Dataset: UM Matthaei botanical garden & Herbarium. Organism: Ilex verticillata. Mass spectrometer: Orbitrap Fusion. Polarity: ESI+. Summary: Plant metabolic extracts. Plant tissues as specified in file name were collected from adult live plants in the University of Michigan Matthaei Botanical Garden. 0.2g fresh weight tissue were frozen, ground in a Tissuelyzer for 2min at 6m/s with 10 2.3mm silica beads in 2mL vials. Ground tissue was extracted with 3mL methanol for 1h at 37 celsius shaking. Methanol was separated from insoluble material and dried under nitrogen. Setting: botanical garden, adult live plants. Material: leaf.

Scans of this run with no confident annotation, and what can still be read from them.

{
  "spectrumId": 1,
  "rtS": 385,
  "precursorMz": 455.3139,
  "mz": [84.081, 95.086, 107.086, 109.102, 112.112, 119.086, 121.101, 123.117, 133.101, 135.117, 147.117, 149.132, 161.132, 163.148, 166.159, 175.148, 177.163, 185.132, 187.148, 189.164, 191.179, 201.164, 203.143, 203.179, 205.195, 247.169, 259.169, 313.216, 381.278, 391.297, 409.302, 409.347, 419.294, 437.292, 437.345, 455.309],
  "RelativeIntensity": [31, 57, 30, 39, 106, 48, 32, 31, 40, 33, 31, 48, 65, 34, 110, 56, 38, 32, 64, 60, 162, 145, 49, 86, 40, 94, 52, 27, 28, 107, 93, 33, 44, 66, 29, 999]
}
Mass differences fit 2 H2O to 419.294, CH2O2 + H2O to 391.297. By mass alone: 166.159 C11H20N+, 163.148 C12H19+, 161.132 C12H17+, 149.132 C11H17+, 147.117 C11H15+, 135.117 C10H15+, 133.101 C10H13+, 123.117 C9H15+, 121.101 C9H13+, 119.086 C9H11+, 112.112 C7H14N+, 109.102 C8H13+, 107.086 C8H11+, 95.086 C7H11+, 84.081 C5H10N+. Possible markers: 84.081 (lysine or pipecolate immonium).

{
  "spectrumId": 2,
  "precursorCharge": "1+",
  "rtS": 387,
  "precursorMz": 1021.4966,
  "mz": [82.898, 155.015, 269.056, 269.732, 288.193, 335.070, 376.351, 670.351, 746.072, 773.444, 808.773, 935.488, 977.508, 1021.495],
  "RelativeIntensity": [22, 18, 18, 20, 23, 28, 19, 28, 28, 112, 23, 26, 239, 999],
  "annotation": ["", "", "C17H10NaO2+", "", "", "", "", "C32H55NaO13+•", "", "", "", "", "C49H78NaO18+", "precursor"]
}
Ion formula probably C50H78NaO20+.

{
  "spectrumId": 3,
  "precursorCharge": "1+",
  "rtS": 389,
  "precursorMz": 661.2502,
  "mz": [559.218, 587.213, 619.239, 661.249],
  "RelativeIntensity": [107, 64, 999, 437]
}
Ranked ion formulas (unconfirmed): C34H37N4O10+, score 0.19. Mass differences fit C2H2O to 619.239.
